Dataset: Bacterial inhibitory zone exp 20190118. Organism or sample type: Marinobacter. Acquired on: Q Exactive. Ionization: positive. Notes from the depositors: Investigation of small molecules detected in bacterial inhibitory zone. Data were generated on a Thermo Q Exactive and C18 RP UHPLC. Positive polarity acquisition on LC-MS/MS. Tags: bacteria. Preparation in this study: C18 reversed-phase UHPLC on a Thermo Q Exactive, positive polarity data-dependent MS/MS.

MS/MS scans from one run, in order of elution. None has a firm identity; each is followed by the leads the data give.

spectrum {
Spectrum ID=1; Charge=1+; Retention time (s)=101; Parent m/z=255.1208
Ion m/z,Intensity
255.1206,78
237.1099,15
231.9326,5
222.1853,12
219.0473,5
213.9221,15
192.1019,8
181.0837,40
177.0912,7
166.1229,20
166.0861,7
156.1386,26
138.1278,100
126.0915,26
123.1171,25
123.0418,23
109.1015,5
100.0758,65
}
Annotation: Ion formula C11H20NaO5+; adduct and structure open. This scan alone may not settle the call.

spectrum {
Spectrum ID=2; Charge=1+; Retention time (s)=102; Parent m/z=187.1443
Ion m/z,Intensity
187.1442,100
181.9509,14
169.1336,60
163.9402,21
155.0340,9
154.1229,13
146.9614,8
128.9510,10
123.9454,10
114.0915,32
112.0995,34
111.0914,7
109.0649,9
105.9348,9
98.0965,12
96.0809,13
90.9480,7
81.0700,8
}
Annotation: Likely formula C9H18N2O2 ([M+H]+, ion C9H19N2O2+). Confidence 0.88.
Peak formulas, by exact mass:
  81.0700 = C6H9+
  96.0809 = C6H10N+ loss of C3H9NO2
  98.0965 = C6H12N+ loss of C3H7NO2
  109.0649 = C7H9O+ loss of C2H10N2O
  111.0914 = C6H11N2+ loss of C3H8O2
  114.0915 = C6H12NO+ loss of C3H7NO
  169.1336 = C9H17N2O+ loss of H2O
  187.1442 = C9H19N2O2+ precursor

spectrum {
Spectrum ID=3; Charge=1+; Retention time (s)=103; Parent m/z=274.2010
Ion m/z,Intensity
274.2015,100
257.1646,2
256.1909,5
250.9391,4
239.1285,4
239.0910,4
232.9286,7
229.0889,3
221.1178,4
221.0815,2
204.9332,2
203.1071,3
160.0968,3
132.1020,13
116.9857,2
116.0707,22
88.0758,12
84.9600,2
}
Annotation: Tentative composition C14H28NO4+. Confidence 0.53.
Peak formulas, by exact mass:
  88.0758 = C4H10NO+
  116.0707 = C5H10NO2+
  132.1020 = C6H14NO2+
  160.0968 = C7H14NO3+
  256.1909 = C14H26NO3+ loss of H2O
  274.2015 = C14H28NO4+ precursor

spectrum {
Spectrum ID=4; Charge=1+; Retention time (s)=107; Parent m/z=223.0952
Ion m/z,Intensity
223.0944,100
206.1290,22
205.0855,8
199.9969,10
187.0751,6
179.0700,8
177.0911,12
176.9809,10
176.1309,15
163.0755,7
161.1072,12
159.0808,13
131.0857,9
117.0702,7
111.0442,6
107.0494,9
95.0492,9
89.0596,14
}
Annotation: Likely formula C12H14O4 ([M+H]+, ion C12H15O4+). Confidence 0.72.
Peak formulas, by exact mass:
  89.0596 = C4H9O2+
  95.0492 = C6H7O+
  107.0494 = C7H7O+
  111.0442 = C6H7O2+
  117.0702 = C9H9+
  131.0857 = C10H11+ loss of C2H4O4
  159.0808 = C11H11O+ loss of CH2O2 + H2O
  163.0755 = C10H11O2+ loss of C2H4O2
  177.0911 = C11H13O2+ loss of CH2O2
  179.0700 = C10H11O3+ loss of C2H4O
  187.0751 = C12H11O2+ loss of 2 H2O
  205.0855 = C12H13O3+ loss of H2O
  223.0944 = C12H15O4+ precursor

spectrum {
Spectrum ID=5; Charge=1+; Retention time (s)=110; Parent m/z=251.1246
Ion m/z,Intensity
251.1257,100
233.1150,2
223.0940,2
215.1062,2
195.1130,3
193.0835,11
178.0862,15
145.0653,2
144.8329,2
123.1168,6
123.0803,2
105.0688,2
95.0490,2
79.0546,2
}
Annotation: Precursor loses H2O to 233.1150, C2H4 to 223.0940. Small ions: 123.1168 C9H15+, 79.0546 C6H7+.

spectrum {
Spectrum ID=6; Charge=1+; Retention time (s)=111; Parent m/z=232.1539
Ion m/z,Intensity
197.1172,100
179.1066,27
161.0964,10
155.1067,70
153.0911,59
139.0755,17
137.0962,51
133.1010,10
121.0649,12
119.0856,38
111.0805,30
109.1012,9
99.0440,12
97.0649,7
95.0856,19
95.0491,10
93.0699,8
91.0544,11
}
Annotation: Tentative composition C11H22NO4+. Confidence 0.64.
Peak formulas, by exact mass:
  91.0544 = C7H7+
  93.0699 = C7H9+
  95.0491 = C6H7O+
  95.0856 = C7H11+
  97.0649 = C6H9O+
  99.0440 = C5H7O2+
  109.1012 = C8H13+
  111.0805 = C7H11O+
  119.0856 = C9H11+
  121.0649 = C8H9O+
  133.1010 = C10H13+ loss of CH9NO4
  137.0962 = C9H13O+ loss of C2H9NO3
  139.0755 = C8H11O2+ loss of C3H11NO2
  153.0911 = C9H13O2+ loss of C2H9NO2
  155.1067 = C9H15O2+ loss of C2H7NO2
  161.0964 = C11H13O+ loss of H9NO3
  179.1066 = C11H15O2+ loss of 2 H2O + NH3
  197.1172 = C11H17O3+ loss of H2O + NH3

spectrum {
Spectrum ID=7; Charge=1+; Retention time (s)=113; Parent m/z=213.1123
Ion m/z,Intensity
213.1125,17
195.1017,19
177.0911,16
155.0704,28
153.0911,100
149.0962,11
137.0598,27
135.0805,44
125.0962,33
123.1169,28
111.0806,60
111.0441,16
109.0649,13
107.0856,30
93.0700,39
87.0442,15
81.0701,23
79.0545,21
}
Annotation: Ion formula C11H17O4+; adduct and structure open. This scan alone may not settle the call. Confidence 0.98.
Peak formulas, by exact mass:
  79.0545 = C6H7+
  81.0701 = C6H9+
  87.0442 = C4H7O2+
  93.0700 = C7H9+
  107.0856 = C8H11+
  109.0649 = C7H9O+
  111.0441 = C6H7O2+
  111.0806 = C7H11O+
  123.1169 = C9H15+ loss of C2H2O4
  125.0962 = C8H13O+ loss of C3H4O3
  135.0805 = C9H11O+ loss of C2H6O3
  137.0598 = C8H9O2+ loss of C3H8O2
  149.0962 = C10H13O+ loss of CH2O2 + H2O
  153.0911 = C9H13O2+ loss of C2H4O2
  155.0704 = C8H11O3+ loss of C3H6O
  177.0911 = C11H13O2+ loss of 2 H2O
  195.1017 = C11H15O3+ loss of H2O
  213.1125 = C11H17O4+ precursor

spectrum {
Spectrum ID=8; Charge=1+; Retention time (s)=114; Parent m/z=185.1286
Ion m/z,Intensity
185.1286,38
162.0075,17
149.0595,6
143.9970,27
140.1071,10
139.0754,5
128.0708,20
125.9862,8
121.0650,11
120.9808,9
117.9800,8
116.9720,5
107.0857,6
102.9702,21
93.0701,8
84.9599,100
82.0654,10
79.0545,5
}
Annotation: Ion formula C9H17N2O2+; adduct and structure open. This scan alone may not settle the call. Some main peaks are unassigned, so the spectrum may be mixed.

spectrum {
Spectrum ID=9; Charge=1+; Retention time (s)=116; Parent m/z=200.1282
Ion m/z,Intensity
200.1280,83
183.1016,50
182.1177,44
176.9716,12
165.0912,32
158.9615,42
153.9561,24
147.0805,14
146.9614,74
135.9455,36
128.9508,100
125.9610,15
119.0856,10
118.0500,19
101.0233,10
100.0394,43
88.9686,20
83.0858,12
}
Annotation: Likely inorganic or metal-containing ion. Confidence 0.80.

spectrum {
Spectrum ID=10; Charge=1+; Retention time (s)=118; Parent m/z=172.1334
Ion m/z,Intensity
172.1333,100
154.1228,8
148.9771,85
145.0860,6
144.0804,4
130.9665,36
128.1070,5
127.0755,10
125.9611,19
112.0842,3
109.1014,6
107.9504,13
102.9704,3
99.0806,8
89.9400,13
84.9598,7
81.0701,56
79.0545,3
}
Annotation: Ion formula C9H18NO2+; adduct and structure open.

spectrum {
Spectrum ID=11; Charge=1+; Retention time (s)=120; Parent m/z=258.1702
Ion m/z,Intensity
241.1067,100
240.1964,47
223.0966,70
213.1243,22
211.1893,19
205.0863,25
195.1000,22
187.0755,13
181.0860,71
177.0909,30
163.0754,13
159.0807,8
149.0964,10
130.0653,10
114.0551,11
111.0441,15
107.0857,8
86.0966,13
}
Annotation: Small ions: 114.0551 C5H8NO2+, 107.0857 C8H11+, 86.0966 C5H12N+.

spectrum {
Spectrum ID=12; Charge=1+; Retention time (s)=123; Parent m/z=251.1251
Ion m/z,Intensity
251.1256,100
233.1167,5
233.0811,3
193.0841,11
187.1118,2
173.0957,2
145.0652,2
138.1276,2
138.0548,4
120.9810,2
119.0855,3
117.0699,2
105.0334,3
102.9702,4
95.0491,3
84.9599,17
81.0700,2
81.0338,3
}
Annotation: Tentative composition C14H19O4+. This spectrum alone may not be enough to confirm it.

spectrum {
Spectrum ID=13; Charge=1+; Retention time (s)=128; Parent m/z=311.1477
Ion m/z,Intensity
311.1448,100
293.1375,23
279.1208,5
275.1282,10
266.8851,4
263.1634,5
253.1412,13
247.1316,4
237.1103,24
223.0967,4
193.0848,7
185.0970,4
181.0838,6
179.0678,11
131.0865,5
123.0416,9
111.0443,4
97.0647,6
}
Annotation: Tentative composition C14H24NaO6+. This scan alone may not settle the call. Confidence 0.65.
Peak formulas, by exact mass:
  97.0647 = C6H9O+
  111.0443 = C6H7O2+
  123.0416 = C5H8NaO2+
  131.0865 = C10H11+
  179.0678 = C8H12NaO3+
  181.0838 = C8H14NaO3+
  185.0970 = C13H13O+
  223.0967 = C12H15O4+ loss of C2H9NaO2
  247.1316 = C13H20NaO3+ loss of CH2O2 + H2O
  253.1412 = C12H22NaO4+ loss of C2H2O2
  279.1208 = C13H20NaO5+ loss of CH4O
  293.1375 = C14H22NaO5+ loss of H2O
  311.1448 = C14H24NaO6+ precursor

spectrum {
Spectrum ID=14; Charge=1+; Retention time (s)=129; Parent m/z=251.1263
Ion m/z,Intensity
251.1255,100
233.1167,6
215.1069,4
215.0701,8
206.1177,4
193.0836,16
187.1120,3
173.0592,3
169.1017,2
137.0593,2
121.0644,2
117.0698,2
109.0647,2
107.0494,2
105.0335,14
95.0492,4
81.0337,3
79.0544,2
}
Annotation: Tentative composition C14H19O4+. Confidence 0.54.
Peak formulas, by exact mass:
  79.0544 = C6H7+
  81.0337 = C5H5O+
  95.0492 = C6H7O+
  105.0335 = C7H5O+
  107.0494 = C7H7O+
  109.0647 = C7H9O+
  117.0698 = C9H9+
  121.0644 = C8H9O+
  137.0593 = C8H9O2+
  169.1017 = C13H13+ loss of CH6O4
  173.0592 = C11H9O2+ loss of C3H10O2
  187.1120 = C13H15O+ loss of CH2O2 + H2O
  215.1069 = C14H15O2+ loss of 2 H2O
  233.1167 = C14H17O3+ loss of H2O
  251.1255 = C14H19O4+ precursor

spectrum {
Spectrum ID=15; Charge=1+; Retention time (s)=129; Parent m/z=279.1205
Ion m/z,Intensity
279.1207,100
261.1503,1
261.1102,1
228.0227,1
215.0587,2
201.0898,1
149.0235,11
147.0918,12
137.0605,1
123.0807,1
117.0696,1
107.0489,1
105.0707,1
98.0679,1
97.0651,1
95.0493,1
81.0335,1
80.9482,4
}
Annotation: Precursor loses H2O to 261.1102. Small ions: 105.0707 C8H9+.

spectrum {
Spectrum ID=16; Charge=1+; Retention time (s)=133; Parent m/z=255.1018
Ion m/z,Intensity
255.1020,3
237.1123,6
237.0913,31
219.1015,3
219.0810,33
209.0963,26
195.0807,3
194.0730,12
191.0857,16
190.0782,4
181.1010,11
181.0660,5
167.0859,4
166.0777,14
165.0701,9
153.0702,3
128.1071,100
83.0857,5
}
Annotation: Likely formula C16H14O3 ([M+H]+, ion C16H15O3+). Confidence 0.78.
Peak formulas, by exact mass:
  165.0701 = C13H9+ loss of C3H6O3
  181.0660 = C13H9O+ loss of C3H6O2
  181.1010 = C14H13+ loss of C2H2O3
  191.0857 = C15H11+ loss of CH2O2 + H2O
  209.0963 = C15H13O+ loss of CH2O2
  219.0810 = C16H11O+ loss of 2 H2O
  237.0913 = C16H13O2+ loss of H2O
  255.1020 = C16H15O3+ precursor

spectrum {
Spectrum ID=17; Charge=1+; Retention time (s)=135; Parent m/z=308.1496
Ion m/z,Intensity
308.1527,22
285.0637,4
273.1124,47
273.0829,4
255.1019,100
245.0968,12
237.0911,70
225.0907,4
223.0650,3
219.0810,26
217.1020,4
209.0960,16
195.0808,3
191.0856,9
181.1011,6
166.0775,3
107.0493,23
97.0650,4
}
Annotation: Tentative composition C16H22NO5+. Confidence 0.56.
Peak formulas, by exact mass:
  107.0493 = C7H7O+
  181.1011 = C14H13+
  191.0856 = C15H11+
  209.0960 = C15H13O+ loss of CH9NO4
  219.0810 = C16H11O+ loss of H11NO4
  237.0911 = C16H13O2+ loss of H9NO3
  255.1019 = C16H15O3+ loss of 2 H2O + NH3
  273.1124 = C16H17O4+ loss of H2O + NH3
  308.1527 = C16H22NO5+ precursor

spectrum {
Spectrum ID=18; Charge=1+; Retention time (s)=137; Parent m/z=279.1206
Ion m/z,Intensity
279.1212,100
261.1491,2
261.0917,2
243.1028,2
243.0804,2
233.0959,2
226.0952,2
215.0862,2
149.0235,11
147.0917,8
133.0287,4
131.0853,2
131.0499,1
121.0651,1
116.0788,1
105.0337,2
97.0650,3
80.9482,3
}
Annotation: Tentative composition C15H19O5+. This scan alone may not settle the call. Confidence 0.87.
Peak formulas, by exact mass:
  97.0650 = C6H9O+
  105.0337 = C7H5O+
  121.0651 = C8H9O+
  131.0499 = C9H7O+
  131.0853 = C10H11+
  133.0287 = C8H5O2+
  149.0235 = C8H5O3+
  243.1028 = C15H15O3+ loss of 2 H2O
  279.1212 = C15H19O5+ precursor

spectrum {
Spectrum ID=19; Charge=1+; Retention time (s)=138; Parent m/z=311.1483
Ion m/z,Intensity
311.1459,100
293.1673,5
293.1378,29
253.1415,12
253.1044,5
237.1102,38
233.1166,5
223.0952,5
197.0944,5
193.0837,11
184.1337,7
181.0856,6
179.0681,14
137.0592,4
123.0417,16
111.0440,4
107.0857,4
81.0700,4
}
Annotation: Likely formula C14H24O6 ([M+Na]+, ion C14H24NaO6+). This scan alone may not settle the call. Confidence 0.72.
Peak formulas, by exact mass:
  81.0700 = C6H9+
  107.0857 = C8H11+
  111.0440 = C6H7O2+
  123.0417 = C5H8NaO2+
  137.0592 = C8H9O2+
  179.0681 = C8H12NaO3+
  181.0856 = C10H13O3+
  193.0837 = C9H14NaO3+
  253.1044 = C11H18NaO5+ loss of C3H6O
  293.1378 = C14H22NaO5+ loss of H2O
  311.1459 = C14H24NaO6+ precursor

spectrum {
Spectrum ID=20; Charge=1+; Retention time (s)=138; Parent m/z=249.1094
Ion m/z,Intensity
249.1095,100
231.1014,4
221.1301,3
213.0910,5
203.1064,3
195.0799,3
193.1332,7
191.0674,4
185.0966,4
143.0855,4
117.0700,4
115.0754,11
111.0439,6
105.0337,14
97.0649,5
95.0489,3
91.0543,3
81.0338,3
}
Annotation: Tentative composition C12H18NaO4+. Confidence 0.57.
Peak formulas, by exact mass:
  81.0338 = C5H5O+
  91.0543 = C7H7+
  95.0489 = C6H7O+
  97.0649 = C6H9O+
  105.0337 = C7H5O+
  111.0439 = C6H7O2+
  115.0754 = C6H11O2+
  117.0700 = C9H9+
  143.0855 = C11H11+
  191.0674 = C9H12NaO3+ loss of C3H6O
  231.1014 = C12H16NaO3+ loss of H2O
  249.1095 = C12H18NaO4+ precursor

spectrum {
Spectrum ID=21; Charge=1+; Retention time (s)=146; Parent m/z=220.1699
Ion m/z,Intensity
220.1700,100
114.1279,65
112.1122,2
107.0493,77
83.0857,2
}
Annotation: [M+H]+ of C14H21NO; best candidate, uncertain: 2-[[cyclohexyl(methyl)amino]methyl]phenol, CN(Cc1ccccc1O)C1CCCCC1. Class: Benzene and substituted derivatives. Confidence 0.60.
Structure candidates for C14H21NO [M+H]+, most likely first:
  2-[[cyclohexyl(methyl)amino]methyl]phenol, CN(Cc1ccccc1O)C1CCCCC1: 60%
  not listed: 40%
Peak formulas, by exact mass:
  107.0493 = C7H7O+
  114.1279 = C7H16N+
  220.1700 = C14H22NO+ precursor

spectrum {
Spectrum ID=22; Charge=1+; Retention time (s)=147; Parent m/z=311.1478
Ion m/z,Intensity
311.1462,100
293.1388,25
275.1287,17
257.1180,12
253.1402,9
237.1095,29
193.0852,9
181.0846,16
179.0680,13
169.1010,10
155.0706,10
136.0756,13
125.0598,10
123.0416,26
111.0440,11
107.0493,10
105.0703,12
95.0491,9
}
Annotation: Tentative formulas, best first: C15H20N4NaO2+ (100% of fragment height). Precursor loses H2O to 293.1388, 2 H2O to 275.1287, 3 H2O to 257.1180. Small ions: 105.0703 C8H9+.

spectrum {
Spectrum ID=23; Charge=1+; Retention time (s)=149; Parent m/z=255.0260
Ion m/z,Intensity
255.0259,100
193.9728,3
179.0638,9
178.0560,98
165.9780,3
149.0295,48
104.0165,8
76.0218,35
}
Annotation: Tentative composition C10H11N2O2S2+. Confidence 0.76.
Peak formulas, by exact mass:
  76.0218 = C2H6NS+
  104.0165 = C3H6NOS+
  179.0638 = C9H11N2S+ loss of CO2S
  255.0259 = C10H11N2O2S2+ precursor

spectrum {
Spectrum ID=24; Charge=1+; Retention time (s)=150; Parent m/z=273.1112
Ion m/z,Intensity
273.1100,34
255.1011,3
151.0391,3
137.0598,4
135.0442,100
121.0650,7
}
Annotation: Likely formula C14H18O4 ([M+Na]+, ion C14H18NaO4+). This scan alone may not settle the call. Confidence 0.72.
Peak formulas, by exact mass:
  121.0650 = C8H9O+
  135.0442 = C8H7O2+
  273.1100 = C14H18NaO4+ precursor

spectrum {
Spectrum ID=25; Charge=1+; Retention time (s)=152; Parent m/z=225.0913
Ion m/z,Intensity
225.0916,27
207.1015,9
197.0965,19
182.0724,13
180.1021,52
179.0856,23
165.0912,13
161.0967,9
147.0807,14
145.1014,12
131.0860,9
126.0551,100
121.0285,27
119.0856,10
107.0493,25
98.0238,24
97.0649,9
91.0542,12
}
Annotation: Likely formula C15H12O2 ([M+H]+, ion C15H13O2+).
